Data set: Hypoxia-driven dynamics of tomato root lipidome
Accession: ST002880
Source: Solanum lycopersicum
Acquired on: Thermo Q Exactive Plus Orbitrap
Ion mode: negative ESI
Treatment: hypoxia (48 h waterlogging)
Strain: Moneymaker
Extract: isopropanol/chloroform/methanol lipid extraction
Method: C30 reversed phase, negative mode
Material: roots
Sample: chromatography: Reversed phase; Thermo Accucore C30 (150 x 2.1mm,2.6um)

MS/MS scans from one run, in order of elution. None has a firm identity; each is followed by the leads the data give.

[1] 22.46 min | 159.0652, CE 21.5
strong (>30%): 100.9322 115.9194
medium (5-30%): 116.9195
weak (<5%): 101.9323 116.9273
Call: Reads as inorganic or metal-containing ion. (p = 0.80) The spectrum may be mixed.

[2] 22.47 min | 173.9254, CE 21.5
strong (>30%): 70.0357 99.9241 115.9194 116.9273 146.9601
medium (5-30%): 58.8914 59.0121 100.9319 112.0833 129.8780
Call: Reads as inorganic or metal-containing ion. (p = 0.80)

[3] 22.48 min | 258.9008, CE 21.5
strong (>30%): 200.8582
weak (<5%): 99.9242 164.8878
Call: Reads as inorganic or metal-containing ion. This scan alone may not settle the call. (p = 0.78)

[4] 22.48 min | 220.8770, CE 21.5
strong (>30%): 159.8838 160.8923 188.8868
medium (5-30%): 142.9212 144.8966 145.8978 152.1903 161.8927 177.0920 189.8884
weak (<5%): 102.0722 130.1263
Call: Reads as inorganic or metal-containing ion. (p = 0.80)

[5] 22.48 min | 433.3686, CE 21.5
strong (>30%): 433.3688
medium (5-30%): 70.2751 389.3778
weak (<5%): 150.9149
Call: Composition C28H49O3-; not identified further. This scan alone may not settle the call.

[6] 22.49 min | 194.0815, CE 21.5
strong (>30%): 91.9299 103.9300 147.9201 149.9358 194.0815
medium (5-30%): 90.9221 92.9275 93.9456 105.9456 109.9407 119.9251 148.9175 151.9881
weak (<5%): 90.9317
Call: Reads as inorganic or metal-containing ion. (p = 0.80) The spectrum may be mixed.

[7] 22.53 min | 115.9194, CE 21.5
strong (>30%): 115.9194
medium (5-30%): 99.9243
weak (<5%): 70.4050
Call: Reads as inorganic or metal-containing ion. This scan alone may not settle the call. (p = 0.78)

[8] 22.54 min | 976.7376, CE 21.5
strong (>30%): 279.2331 [C18H31O2-] 976.7374 [C57H103NO9P- precursor]
medium (5-30%): 255.2330 [C16H31O2-]
weak (<5%): 253.0371 277.2146 279.2015 279.2646 391.2252 526.7546 595.8278 696.4965 714.4999 720.5048
Call: Ion C57H103NO9P-, likely [M-H]- of C57H104NO9P; structure open. (p = 0.98).
Candidates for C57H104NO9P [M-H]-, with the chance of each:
- CCCCCC=CCC=CCCCCCCCC(=O)NCCOP(=O)(O)OCC(COC(=O)CCCCCCCCCCCCCCC)OC(=O)CCCCCCCC=CCC=CCCCCC, p=0.30
- CCCCCC=CCC=CCCCCCCCC(=O)NCCOP(=O)(O)OCC(COC(=O)CCCCCCCC=CCC=CCCCCC)OC(=O)CCCCCCCCCCCCCCC, p=0.14
- CCCCCC=CCC=CCCCCCCCC(=O)OCC(COP(=O)(O)OCCNC(=O)CCCCCCCCCCCCCCC)OC(=O)CCCCCCCC=CCC=CCCCCC, p=0.06
- not listed, p=0.50

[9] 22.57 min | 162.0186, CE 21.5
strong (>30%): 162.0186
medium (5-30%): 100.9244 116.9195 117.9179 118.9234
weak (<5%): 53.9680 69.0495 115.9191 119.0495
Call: Reads as inorganic or metal-containing ion. (p = 0.80) The spectrum may be mixed.

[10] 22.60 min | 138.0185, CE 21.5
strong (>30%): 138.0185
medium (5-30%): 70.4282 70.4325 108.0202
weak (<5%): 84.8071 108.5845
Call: Reads as inorganic or metal-containing ion. This scan alone may not settle the call. (p = 0.78)

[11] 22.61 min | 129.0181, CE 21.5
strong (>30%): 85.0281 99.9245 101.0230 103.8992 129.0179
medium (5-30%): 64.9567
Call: Reads as inorganic or metal-containing ion. This scan alone may not settle the call. (p = 0.78) The spectrum may be mixed.

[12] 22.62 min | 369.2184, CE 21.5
strong (>30%): 233.1656 [C14H21N2O-] 295.1824 [C19H23N2O-]
medium (5-30%): 54.2685 66.8306 70.7967 70.8006 89.3554 90.5872 115.2431 120.5662 155.4892
Call: Tentative composition C22H29N2O3-. (p = 0.70)

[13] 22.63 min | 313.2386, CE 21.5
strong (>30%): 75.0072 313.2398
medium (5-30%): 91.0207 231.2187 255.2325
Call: Ion C18H33O4-, likely [M-H]- of C18H34O4; structure open. Some main peaks are unassigned, so the spectrum may be mixed.

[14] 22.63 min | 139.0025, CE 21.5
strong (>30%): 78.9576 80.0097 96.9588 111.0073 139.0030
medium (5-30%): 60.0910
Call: Reads as inorganic or metal-containing ion. This scan alone may not settle the call. (p = 0.78) The spectrum may be mixed.

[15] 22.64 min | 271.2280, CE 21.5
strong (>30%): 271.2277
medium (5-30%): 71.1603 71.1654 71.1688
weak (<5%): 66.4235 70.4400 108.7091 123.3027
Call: Tentative composition C16H31O3-. This scan alone may not settle the call.

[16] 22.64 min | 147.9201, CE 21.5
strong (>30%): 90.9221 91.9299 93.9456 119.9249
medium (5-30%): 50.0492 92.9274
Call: Reads as inorganic or metal-containing ion. (p = 0.80)

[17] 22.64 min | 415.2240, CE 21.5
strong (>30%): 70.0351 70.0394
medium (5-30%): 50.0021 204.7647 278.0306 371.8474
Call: Tentative composition C23H31N2O5-. This scan alone may not settle the call. Some main peaks are unassigned, so the spectrum may be mixed.

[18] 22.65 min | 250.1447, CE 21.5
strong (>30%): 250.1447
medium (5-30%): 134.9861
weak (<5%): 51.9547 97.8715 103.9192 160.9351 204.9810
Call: Reads as inorganic or metal-containing ion. This scan alone may not settle the call. (p = 0.78)

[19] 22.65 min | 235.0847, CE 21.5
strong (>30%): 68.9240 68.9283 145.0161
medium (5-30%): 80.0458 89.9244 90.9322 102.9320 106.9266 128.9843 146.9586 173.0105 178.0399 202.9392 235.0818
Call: Reads as inorganic or metal-containing ion. This scan alone may not settle the call. (p = 0.78)

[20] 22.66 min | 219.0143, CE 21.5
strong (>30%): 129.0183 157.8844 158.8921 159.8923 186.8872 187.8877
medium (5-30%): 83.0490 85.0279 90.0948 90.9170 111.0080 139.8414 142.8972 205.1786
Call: Reads as inorganic or metal-containing ion. (p = 0.80)

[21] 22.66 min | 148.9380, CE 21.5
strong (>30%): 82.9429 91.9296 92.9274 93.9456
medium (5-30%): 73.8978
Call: Reads as inorganic or metal-containing ion. (p = 0.65) The spectrum may be mixed.

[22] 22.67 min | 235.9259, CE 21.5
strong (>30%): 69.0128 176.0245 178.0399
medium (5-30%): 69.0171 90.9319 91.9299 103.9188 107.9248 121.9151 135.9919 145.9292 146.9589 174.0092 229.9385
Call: Reads as inorganic or metal-containing ion. This scan alone may not settle the call. (p = 0.78) The spectrum may be mixed.

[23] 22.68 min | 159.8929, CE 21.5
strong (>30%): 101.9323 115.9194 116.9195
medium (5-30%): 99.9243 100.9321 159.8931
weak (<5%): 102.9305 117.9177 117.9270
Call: Reads as inorganic or metal-containing ion. (p = 0.80) The spectrum may be mixed.

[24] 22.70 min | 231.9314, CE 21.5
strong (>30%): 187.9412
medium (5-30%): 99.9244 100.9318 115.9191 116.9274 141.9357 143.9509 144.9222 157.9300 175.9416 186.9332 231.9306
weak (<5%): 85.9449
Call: Reads as inorganic or metal-containing ion. (p = 0.80)

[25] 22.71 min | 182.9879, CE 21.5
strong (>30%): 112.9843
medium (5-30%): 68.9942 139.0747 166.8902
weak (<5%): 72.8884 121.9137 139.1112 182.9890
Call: Reads as inorganic or metal-containing ion. (p = 0.80)

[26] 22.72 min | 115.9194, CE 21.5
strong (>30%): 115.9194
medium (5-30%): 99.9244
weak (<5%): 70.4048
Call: Reads as inorganic or metal-containing ion. This scan alone may not settle the call. (p = 0.78)

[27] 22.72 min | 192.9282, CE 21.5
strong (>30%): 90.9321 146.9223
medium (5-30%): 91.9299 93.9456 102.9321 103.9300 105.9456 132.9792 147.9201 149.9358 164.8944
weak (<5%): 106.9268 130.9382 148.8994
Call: Reads as inorganic or metal-containing ion. (p = 0.80)

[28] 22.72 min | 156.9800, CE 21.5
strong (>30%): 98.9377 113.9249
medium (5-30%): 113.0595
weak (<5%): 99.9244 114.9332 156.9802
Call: Reads as inorganic or metal-containing ion. (p = 0.80)

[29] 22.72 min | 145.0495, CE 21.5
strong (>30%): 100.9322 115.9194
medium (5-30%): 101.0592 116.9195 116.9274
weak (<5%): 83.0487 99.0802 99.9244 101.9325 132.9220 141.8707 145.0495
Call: Reads as inorganic or metal-containing ion. (p = 0.80) The spectrum may be mixed.
